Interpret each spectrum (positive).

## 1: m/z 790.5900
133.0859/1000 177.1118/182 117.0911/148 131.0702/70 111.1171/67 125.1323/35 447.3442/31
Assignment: Low-mass fragments fit 133.0859 C6H13O3+, 131.0702 C6H11O3+, 117.0911 C6H13O2+, 111.1171 C8H15+. Commonly read as 133.0859 (polyethylene glycol unit), though other structures fit. Retention 5.8 min.

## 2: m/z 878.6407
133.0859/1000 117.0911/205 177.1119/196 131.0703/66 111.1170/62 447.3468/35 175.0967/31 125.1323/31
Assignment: Low-mass fragments fit 133.0859 C6H13O3+, 131.0703 C6H11O3+, 117.0911 C6H13O2+, 111.1170 C8H15+. Commonly read as 133.0859 (polyethylene glycol unit), though other structures fit. Retention 5.8 min.

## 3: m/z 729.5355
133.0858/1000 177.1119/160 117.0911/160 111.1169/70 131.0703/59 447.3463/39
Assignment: Low-mass fragments fit 131.0703 C6H11O3+, 117.0911 C6H13O2+, 111.1169 C8H15+. Retention 5.8 min.

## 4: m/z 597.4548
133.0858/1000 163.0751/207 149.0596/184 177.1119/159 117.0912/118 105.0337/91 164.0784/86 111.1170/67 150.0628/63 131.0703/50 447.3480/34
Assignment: Low-mass fragments fit 131.0703 C6H11O3+, 117.0912 C6H13O2+, 111.1170 C8H15+. Retention 5.9 min.

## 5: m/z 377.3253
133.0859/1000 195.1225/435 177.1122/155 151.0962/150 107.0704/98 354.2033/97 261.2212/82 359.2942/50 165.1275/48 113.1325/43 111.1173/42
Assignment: Low-mass fragments fit 133.0859 C6H13O3+, 107.0704 C4H11O3+. Commonly read as 133.0859 (polyethylene glycol unit), though other structures fit. Retention 5.9 min.

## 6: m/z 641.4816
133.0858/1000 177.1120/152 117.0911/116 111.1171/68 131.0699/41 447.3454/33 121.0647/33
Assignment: Low-mass fragments fit 117.0911 C6H13O2+, 111.1171 C8H15+. Retention 5.9 min.

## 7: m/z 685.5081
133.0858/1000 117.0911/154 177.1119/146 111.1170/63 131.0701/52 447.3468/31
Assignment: Low-mass fragments fit 117.0911 C6H13O2+, 111.1170 C8H15+. Retention 5.9 min.

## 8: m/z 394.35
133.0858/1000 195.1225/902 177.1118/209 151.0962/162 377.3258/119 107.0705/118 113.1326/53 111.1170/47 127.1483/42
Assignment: Low-mass fragments fit 113.1326 C8H17+, 107.0705 C4H11O3+. Retention 5.9 min.

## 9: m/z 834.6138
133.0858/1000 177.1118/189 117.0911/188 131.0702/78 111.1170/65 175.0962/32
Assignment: Low-mass fragments fit 131.0702 C6H11O3+, 117.0911 C6H13O2+, 111.1170 C8H15+. Retention 5.9 min.

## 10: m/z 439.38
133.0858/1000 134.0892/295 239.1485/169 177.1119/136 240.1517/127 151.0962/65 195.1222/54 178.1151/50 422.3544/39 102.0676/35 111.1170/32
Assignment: Tentative composition C23H52NO6+. What was isolated is the M+1 isotope of that ion. Retention 5.9 min.

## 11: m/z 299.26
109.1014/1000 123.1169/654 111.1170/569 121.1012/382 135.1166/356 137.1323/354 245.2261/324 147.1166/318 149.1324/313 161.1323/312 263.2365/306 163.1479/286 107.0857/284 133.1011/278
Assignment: Low-mass fragments fit 123.1169 C9H15+, 111.1170 C8H15+, 109.1014 C8H13+. Retention 5.9 min.

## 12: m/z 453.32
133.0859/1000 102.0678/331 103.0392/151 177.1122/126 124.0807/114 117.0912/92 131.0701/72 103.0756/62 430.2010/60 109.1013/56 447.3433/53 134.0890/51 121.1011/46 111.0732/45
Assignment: Low-mass fragments fit 133.0859 C6H13O3+, 117.0912 C6H13O2+, 109.1013 C8H13+, 103.0756 C5H11O2+, 103.0392 C4H7O3+. Commonly read as 133.0859 (polyethylene glycol unit), though other structures fit. Retention 5.9 min.

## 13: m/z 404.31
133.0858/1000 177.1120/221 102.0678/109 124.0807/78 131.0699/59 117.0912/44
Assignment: No annotation. Retention 5.9 min.

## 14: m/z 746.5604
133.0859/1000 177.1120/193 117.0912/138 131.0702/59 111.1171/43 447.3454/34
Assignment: Low-mass fragments fit 133.0859 C6H13O3+, 117.0912 C6H13O2+. Commonly read as 133.0859 (polyethylene glycol unit), though other structures fit. Retention 6.0 min.

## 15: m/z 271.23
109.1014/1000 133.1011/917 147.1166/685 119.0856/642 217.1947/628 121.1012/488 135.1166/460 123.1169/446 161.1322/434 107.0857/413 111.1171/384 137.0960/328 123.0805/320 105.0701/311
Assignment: No annotation. Retention 6.0 min.

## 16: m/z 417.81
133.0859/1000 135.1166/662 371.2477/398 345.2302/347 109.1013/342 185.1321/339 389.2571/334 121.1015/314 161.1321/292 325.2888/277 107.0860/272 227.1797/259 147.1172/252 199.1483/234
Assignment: Low-mass fragments fit 161.1321 C12H17+, 147.1172 C11H15+, 135.1166 C10H15+, 133.0859 C6H13O3+, 109.1013 C8H13+, 107.0860 C8H11+. Commonly read as 133.0859 (polyethylene glycol unit), though other structures fit. Retention 6.0 min.

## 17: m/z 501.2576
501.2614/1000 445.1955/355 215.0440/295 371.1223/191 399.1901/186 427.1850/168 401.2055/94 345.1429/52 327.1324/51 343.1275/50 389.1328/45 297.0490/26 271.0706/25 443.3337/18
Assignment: No annotation. Retention 6.0 min.

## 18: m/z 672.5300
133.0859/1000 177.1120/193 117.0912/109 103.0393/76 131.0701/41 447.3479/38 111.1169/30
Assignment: Low-mass fragments fit 133.0859 C6H13O3+, 117.0912 C6H13O2+, 103.0393 C4H7O3+. Commonly read as 133.0859 (polyethylene glycol unit), though other structures fit. Retention 6.1 min.

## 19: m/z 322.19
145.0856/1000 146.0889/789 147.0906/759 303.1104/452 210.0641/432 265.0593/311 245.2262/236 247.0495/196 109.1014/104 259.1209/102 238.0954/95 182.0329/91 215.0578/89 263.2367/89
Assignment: Low-mass fragments fit 109.1014 C8H13+. Retention 6.1 min.

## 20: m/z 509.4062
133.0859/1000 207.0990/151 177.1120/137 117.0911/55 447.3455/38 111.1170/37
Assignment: Low-mass fragments fit 133.0859 C6H13O3+, 117.0911 C6H13O2+. Commonly read as 133.0859 (polyethylene glycol unit), though other structures fit. Retention 6.1 min.

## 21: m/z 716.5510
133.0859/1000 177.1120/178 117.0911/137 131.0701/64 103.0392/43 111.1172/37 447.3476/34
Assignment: Low-mass fragments fit 133.0859 C6H13O3+, 117.0911 C6H13O2+. Commonly read as 133.0859 (polyethylene glycol unit), though other structures fit. Retention 6.1 min.

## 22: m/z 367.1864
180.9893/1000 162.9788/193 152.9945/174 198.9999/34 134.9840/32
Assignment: Unknown. Retention 6.1 min.

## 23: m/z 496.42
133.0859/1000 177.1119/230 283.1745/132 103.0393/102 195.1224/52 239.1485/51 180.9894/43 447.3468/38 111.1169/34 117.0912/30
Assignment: Low-mass fragments fit 133.0859 C6H13O3+, 103.0393 C4H7O3+. Commonly read as 133.0859 (polyethylene glycol unit), though other structures fit. Retention 6.1 min.

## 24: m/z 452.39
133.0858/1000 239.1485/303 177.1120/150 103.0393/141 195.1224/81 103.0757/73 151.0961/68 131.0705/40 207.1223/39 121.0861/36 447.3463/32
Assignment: Low-mass fragments fit 103.0757 C5H11O2+, 103.0393 C4H7O3+. Retention 6.1 min.

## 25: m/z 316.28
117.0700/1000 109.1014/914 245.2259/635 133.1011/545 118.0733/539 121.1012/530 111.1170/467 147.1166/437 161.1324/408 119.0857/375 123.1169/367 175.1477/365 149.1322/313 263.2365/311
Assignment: Low-mass fragments fit 111.1170 C8H15+, 109.1014 C8H13+. Retention 6.1 min.

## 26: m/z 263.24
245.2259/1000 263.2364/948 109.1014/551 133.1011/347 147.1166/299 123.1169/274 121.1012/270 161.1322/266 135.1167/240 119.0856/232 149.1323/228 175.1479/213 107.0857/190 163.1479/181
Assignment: No annotation. Retention 6.1 min.

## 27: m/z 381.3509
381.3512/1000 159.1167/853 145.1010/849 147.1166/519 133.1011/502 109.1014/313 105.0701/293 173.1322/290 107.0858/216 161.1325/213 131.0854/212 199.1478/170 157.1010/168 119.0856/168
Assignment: Low-mass fragments fit 173.1322 C13H17+, 161.1325 C12H17+, 159.1167 C12H15+, 157.1010 C12H13+, 147.1166 C11H15+, 145.1010 C11H13+, 133.1011 C10H13+, 131.0854 C10H11+, 119.0856 C9H11+, 109.1014 C8H13+, 107.0858 C8H11+, 105.0701 C8H9+. Retention 6.1 min.

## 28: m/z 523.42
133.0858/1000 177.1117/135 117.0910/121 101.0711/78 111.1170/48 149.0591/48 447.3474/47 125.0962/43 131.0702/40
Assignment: Low-mass fragments fit 117.0910 C6H13O2+, 101.0711 C4H9N2O+. Retention 6.1 min.

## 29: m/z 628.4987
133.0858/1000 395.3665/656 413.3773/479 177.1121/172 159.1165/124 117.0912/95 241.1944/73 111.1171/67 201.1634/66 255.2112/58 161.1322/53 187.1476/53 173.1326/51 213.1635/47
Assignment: Low-mass fragments fit 173.1326 C13H17+, 161.1322 C12H17+, 159.1165 C12H15+, 117.0912 C6H13O2+, 111.1171 C8H15+. Retention 6.1 min.

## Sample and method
The study covers: Homo sapiens, Felis catus
Acquired on: qExactive
Extract: 70% methanol swab extract
Method: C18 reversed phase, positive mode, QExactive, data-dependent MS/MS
Dataset: Fermentation Festival Samples GNPS
